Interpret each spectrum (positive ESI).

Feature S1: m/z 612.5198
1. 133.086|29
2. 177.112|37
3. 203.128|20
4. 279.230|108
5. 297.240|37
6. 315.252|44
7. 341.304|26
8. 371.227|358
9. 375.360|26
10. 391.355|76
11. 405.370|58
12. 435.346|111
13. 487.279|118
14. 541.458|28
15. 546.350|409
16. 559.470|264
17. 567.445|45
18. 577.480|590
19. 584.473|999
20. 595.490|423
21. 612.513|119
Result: C36H70NO6+; most likely C36H66O6 as [M+NH4]+. No structure assigned. RT = 139 s

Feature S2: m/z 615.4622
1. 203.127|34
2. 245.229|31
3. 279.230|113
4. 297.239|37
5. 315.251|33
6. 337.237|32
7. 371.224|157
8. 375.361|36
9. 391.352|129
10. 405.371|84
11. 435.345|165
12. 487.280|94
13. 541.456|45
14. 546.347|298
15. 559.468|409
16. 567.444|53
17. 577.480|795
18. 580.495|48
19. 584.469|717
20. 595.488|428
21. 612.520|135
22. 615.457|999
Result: Best ion formula, uncertain: C36H64NaO6+. Some main peaks are unassigned, so the spectrum may be mixed. RT = 139 s

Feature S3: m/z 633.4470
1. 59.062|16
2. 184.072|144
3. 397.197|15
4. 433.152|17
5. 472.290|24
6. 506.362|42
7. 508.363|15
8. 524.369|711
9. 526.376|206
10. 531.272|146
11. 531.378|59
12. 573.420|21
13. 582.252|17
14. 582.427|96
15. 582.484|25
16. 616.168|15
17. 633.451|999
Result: Best ion formula, uncertain: C36H66KO6+. Another ion of the same compound would help confirm this. RT = 142 s

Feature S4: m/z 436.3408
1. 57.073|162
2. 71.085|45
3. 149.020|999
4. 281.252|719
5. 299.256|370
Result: C26H46NO4+; most likely C26H42O4 as [M+NH4]+. No structure assigned. Some main peaks are unassigned, so the spectrum may be mixed. RT = 143 s

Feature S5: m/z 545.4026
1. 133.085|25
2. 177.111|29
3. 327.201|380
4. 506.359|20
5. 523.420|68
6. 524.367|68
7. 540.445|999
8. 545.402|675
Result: Best ion formula, uncertain: C28H58NaO8+. Another ion of the same compound would help confirm this. RT = 144 s

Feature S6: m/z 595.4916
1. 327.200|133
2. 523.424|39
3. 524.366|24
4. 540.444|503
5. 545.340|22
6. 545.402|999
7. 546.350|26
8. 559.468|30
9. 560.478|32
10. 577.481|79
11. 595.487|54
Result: Best ion formula, uncertain: C36H67O6+. Another ion of the same compound would help confirm this. Some main peaks are unassigned, so the spectrum may be mixed. RT = 144 s

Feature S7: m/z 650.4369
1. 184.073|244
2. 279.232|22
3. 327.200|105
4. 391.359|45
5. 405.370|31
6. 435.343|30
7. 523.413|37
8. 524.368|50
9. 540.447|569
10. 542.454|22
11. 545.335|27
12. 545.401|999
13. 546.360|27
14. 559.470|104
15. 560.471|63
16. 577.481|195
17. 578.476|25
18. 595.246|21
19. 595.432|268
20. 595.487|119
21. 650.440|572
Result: Best ion formula, uncertain: C33H65NO9P+. RT = 144 s

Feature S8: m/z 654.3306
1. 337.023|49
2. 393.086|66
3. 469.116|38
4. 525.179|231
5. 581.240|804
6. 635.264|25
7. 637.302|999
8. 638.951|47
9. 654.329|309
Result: Tentatively CC(C)(C)c1ccc(OP2(=O)OCC3(CO2)COP(=O)(Oc2ccc(C(C)(C)C)cc2C(C)(C)C)OC3)c(C(C)(C)C)c1 (C33H50O8P2, [M+NH4]+). Estimated probability 0.63. RT = 155 s.
Ranked candidates for C33H50O8P2 [M+NH4]+: CC(C)(C)c1ccc(OP2(=O)OCC3(CO2)COP(=O)(Oc2ccc(C(C)(C)C)cc2C(C)(C)C)OC3)c(C(C)(C)C)c1 (0.63) | something else (0.37)
Peak formulas, by exact mass: 337.023: C11H15O8P2+ | 393.086: C15H23O8P2+ | 525.179: C25H35O8P2+ | 581.240: C29H43O8P2+ | 637.302: C33H51O8P2+ | 654.329: precursor

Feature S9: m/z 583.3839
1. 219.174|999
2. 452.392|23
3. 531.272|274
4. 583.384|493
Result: Best ion formula, uncertain: C33H51N4O5+. Estimated probability 0.57. RT = 157 s.
Ranked candidates for C33H47N3O5 [M+NH4]+: CC(C)(C)c1cc(Cn2c(=O)[nH]c(=O)n(Cc3cc(C(C)(C)C)c(O)c(C(C)(C)C)c3)c2=O)cc(C(C)(C)C)c1O (0.46) | something else (0.54)
Peak formulas, by exact mass: 219.174: C15H23O+ | 583.384: precursor

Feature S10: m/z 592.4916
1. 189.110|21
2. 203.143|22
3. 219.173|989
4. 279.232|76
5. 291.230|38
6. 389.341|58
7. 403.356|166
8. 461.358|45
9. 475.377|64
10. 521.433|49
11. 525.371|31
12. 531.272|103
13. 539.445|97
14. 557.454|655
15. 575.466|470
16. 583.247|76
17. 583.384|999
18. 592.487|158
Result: C36H66NO5+; most likely C36H62O5 as [M+NH4]+. No structure assigned. Estimated probability 0.90. RT = 157 s.
Peak formulas, by exact mass: 219.173: C15H23O+ | 279.232: C18H31O2+ | 389.341: C26H45O2+ | 403.356: C27H47O2+ | 475.377: C30H51O4+ | 521.433: C36H57O2+ | 539.445: C36H59O3+ | 557.454: C36H61O4+ | 575.466: C36H63O5+ | 592.487: precursor

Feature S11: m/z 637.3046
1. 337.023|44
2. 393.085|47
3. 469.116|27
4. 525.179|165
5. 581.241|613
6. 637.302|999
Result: Best ion formula, uncertain: C33H51O8P2+. Another ion of the same compound would help confirm this. Estimated probability 0.74. RT = 159 s.
Peak formulas, by exact mass: 337.023: C11H15O8P2+ | 393.085: C15H23O8P2+ | 469.116: C21H27O8P2+ | 525.179: C25H35O8P2+ | 581.241: C29H43O8P2+ | 637.302: precursor

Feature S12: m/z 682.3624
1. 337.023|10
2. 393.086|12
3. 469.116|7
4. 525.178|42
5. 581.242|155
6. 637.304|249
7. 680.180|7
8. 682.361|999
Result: Losses from the precursor: C2H7N to 637.304. Formula candidates: C31H56NO15+ (94% of fragment height). Under C31H56NO15+: peaks explained: 637.304 C29H49O15+, 581.242 C25H41O15+, 525.178 C21H33O15+, 393.086 C11H21O15+, 337.023 C7H13O15+. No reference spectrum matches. RT = 160 s

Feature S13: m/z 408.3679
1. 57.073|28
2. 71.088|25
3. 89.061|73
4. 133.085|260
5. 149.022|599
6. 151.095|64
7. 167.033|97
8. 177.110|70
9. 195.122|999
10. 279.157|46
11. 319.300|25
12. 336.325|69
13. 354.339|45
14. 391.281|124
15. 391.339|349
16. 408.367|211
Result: [M+NH4]+ of C22H46O5; a weak lead is 2-[2-[2-(2-tetradecoxyethoxy)ethoxy]ethoxy]ethanol, CCCCCCCCCCCCCCOCCOCCOCCOCCO or something close to it. Class: Organooxygen compounds. Estimated probability 0.61. RT = 160 s.
Ranked candidates for C22H46O5 [M+NH4]+: 2-[2-[2-(2-tetradecoxyethoxy)ethoxy]ethoxy]ethanol, CCCCCCCCCCCCCCOCCOCCOCCOCCO (0.61) | something else (0.39)
Peak formulas, by exact mass: 151.095: C6H15O4+ | 195.122: C8H19O5+ | 336.325: C22H42NO+ | 391.339: C22H47O5+ | 408.367: precursor

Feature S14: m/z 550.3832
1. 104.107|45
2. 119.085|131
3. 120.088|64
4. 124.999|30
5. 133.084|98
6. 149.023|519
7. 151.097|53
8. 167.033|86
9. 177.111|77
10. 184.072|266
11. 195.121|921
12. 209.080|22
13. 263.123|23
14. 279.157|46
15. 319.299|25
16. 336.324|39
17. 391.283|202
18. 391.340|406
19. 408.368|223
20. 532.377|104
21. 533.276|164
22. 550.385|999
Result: Best ion formula, uncertain: C28H57NO7P+. This scan alone may not settle the call. RT = 161 s

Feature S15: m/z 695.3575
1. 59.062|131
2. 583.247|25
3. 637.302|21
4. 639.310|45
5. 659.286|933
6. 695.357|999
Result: Best ion formula, uncertain: C35H57N2O8P2+. Another ion of the same compound would help confirm this. Some main peaks are unassigned, so the spectrum may be mixed. RT = 161 s

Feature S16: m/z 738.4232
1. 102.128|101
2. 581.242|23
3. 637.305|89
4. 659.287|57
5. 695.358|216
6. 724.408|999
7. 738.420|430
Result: Small ions: 102.128 C6H16N+. Formula candidates: C35H64NO15+ (72% of fragment height). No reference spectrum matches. RT = 162 s

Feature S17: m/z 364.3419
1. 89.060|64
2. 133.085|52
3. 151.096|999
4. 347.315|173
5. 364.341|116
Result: Likely 2-[2-(2-tetradecoxyethoxy)ethoxy]ethanol, CCCCCCCCCCCCCCOCCOCCOCCO or a close isomer (C20H42O4, [M+NH4]+). Class: Organooxygen compounds. Estimated probability 0.72. RT = 163 s.
Ranked candidates for C20H42O4 [M+NH4]+: 2-[2-(2-tetradecoxyethoxy)ethoxy]ethanol, CCCCCCCCCCCCCCOCCOCCOCCO (0.72) | something else (0.28)
Peak formulas, by exact mass: 151.096: C6H15O4+ | 347.315: C20H43O4+ | 364.341: precursor

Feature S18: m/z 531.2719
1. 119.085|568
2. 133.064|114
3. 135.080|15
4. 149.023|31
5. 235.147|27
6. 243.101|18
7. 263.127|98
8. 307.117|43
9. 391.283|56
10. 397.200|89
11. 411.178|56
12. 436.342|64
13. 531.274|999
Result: Best ion formula, uncertain: C33H39O6+. Another ion of the same compound would help confirm this. Estimated probability 0.77. RT = 169 s.
Peak formulas, by exact mass: 119.085: C9H11+ | 133.064: C9H9O+ | 149.023: C8H5O3+ | 235.147: C18H19+ | 263.127: C15H19O4+ | 307.117: C16H19O6+ | 397.200: C24H29O5+ | 411.178: C24H27O6+ | 531.274: precursor

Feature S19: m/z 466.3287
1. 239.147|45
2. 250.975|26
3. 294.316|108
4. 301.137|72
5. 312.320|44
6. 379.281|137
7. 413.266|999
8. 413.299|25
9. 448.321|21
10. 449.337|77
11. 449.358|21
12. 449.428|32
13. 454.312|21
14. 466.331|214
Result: Best ion formula, uncertain: C23H49NO6P+. This scan alone may not settle the call. RT = 179 s

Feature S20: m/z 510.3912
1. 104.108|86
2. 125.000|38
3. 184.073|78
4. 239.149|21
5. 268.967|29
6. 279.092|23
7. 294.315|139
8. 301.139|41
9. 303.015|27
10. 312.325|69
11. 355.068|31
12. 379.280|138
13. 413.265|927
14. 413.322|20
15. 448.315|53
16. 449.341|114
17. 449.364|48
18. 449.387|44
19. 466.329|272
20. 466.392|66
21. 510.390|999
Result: Best ion formula, uncertain: C26H57NO6P+. RT = 179 s

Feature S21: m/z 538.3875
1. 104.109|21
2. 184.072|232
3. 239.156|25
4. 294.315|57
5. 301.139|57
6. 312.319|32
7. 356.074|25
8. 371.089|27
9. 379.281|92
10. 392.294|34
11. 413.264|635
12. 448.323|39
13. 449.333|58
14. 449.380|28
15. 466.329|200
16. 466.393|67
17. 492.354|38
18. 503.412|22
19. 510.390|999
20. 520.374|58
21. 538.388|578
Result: A weak lead: LPC 19:0, C27H56NO7P, [M+H]+. This scan alone may not settle the call. Estimated probability 0.51. RT = 179 s.
Peak formulas, by exact mass: 184.072: C5H15NO4P+ | 294.315: C20H40N+ | 301.139: C11H26O7P+ | 413.264: C19H42O7P+ | 466.329: C23H49NO6P+ | 510.390: C26H57NO6P+ | 520.374: C27H55NO6P+ | 538.388: precursor

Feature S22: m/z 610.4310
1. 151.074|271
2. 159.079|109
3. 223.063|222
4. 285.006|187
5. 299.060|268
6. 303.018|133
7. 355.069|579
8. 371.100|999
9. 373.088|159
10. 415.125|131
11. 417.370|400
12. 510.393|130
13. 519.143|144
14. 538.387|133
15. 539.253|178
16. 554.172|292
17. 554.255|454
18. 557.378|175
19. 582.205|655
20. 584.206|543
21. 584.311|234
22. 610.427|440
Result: The ion is C34H60NO8+. This scan alone may not settle the call. Some main peaks are unassigned, so the spectrum may be mixed. RT = 180 s

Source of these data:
Run type: pooled QC
Dataset: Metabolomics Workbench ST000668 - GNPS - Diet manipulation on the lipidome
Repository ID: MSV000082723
